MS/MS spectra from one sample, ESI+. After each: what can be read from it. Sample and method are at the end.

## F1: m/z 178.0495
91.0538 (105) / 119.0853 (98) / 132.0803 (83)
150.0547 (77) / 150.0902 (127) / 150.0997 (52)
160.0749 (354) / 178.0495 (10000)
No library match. No confident formula. Neutral losses: CO to 150.0547. Low-mass fragments fit 91.0538 C7H7+. Possible markers: 91.0538 (benzyl or tropylium). Retention 3.1 min.

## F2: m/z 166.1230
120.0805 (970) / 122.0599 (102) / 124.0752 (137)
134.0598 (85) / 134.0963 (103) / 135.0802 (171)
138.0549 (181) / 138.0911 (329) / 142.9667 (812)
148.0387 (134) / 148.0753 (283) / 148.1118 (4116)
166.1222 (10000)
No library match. No confident formula. Neutral losses: H2O to 148.1118, C2H6O to 120.0805. Low-mass fragments fit 148.1118 C10H14N+, 138.0911 C8H12NO+, 120.0805 C8H10N+. Possible markers: 120.0805 (phenylalanine immonium). Retention 1.2 min.

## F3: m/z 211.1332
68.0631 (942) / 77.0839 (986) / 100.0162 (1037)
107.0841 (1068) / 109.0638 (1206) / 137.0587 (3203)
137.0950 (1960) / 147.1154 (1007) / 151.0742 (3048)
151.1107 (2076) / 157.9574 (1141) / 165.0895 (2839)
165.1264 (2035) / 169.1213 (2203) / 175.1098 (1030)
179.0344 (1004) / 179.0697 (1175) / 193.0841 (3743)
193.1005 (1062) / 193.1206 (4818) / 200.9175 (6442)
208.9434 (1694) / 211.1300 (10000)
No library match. No confident formula. Low-mass fragments fit 169.1213 C10H17O2+, 165.1264 C11H17O+, 151.1107 C10H15O+, 137.0950 C9H13O+. Retention 14.4 min.

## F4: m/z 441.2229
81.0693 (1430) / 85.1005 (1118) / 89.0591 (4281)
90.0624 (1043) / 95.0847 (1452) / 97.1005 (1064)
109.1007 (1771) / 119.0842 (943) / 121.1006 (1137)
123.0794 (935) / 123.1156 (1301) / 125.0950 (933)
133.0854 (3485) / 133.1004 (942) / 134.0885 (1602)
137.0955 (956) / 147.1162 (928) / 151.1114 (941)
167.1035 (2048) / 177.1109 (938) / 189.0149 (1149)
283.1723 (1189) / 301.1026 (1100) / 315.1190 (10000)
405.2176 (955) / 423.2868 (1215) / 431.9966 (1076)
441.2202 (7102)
Best ion formula, uncertain: C24H34NaO6+. Retention 9.4 min.
Peak formulas, by exact mass: 81.0693 C6H9+ | 85.1005 C6H13+ | 95.0847 C7H11+ | 97.1005 C7H13+ | 109.1007 C8H13+ | 119.0842 C9H11+ | 121.1006 C9H13+ | 123.0794 C8H11O+ | 123.1156 C9H15+ | 125.0950 C8H13O+ | 133.1004 C10H13+ | 137.0955 C9H13O+ | 147.1162 C11H15+ | 151.1114 C10H15O+ | 167.1035 C8H16NaO2+ | 189.0149 C8H6NaO4+ | 301.1026 C15H18NaO5+ | 315.1190 C16H20NaO5+ | 441.2202 C24H34NaO6+ precursor

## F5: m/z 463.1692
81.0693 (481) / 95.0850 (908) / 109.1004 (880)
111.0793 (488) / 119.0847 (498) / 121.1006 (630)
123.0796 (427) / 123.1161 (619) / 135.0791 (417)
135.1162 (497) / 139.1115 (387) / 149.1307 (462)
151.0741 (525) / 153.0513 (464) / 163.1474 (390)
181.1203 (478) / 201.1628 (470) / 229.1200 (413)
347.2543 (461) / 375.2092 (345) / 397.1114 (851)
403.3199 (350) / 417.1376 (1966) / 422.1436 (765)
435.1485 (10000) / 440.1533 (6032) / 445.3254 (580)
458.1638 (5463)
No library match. No confident formula. Low-mass fragments fit 123.1161 C9H15+, 121.1006 C9H13+, 109.1004 C8H13+, 95.0850 C7H11+. Retention 10.2 min.

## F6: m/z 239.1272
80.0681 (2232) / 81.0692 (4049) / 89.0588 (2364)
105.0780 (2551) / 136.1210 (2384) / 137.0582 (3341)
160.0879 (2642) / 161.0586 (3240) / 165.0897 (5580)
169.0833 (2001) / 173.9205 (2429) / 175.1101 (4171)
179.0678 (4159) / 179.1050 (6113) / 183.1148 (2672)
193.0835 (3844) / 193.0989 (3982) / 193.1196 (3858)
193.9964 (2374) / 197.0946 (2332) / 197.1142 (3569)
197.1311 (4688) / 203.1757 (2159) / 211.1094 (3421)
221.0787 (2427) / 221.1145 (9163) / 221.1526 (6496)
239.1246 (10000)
Best ion formula, uncertain: C13H19O4+. Retention 15.1 min.

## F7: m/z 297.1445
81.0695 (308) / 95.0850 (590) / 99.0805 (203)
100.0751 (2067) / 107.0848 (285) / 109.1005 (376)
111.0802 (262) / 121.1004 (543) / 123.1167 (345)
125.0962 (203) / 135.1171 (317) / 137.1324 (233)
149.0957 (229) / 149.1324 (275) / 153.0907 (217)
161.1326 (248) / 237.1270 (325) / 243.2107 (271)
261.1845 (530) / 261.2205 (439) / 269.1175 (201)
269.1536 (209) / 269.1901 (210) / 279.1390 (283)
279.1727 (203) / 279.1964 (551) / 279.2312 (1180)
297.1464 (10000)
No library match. No confident formula. Low-mass fragments fit 153.0907 C9H13O2+, 149.0957 C10H13O+, 123.1167 C9H15+, 121.1004 C9H13+, 111.0802 C7H11O+, 109.1005 C8H13+, 107.0848 C8H11+, 100.0751 C5H10NO+, 99.0805 C6H11O+, 95.0850 C7H11+, 81.0695 C6H9+. Retention 8.5 min.

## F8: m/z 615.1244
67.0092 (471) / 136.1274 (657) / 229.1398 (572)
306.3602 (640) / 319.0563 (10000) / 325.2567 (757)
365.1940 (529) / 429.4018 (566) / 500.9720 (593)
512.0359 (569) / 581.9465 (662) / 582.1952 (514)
Best ion formula, uncertain: C34H24NaO10+. Retention 8.2 min.
Peak formulas, by exact mass: 319.0563 C17H12NaO5+

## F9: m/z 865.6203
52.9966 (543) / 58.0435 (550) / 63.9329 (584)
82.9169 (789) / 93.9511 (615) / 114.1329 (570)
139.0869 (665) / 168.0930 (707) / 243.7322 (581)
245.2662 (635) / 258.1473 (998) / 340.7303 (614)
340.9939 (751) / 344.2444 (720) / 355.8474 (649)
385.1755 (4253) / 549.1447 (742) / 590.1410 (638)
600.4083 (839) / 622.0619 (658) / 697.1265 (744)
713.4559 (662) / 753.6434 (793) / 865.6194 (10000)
The ion is C44H90NaO14+. This ion alone may not settle the call. Retention 11.5 min.

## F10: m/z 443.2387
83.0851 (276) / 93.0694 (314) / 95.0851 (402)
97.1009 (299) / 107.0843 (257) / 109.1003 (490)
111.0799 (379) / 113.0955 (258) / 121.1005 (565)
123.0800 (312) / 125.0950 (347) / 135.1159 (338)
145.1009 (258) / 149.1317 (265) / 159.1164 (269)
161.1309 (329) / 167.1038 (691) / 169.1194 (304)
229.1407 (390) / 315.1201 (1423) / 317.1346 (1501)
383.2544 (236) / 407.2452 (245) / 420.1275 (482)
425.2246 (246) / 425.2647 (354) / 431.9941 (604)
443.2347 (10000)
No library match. No confident formula. Low-mass fragments fit 159.1164 C12H15+, 149.1317 C11H17+, 145.1009 C11H13+, 135.1159 C10H15+, 123.0800 C8H11O+, 121.1005 C9H13+, 113.0955 C7H13O+, 111.0799 C7H11O+, 109.1003 C8H13+, 97.1009 C7H13+, 95.0851 C7H11+, 93.0694 C7H9+, 83.0851 C6H11+. Retention 9.0 min.

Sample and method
Source given for the study: environmental samples
MS platform: LTQ Orbitrap Elite
Material: sea spray aerosol on filter
Title: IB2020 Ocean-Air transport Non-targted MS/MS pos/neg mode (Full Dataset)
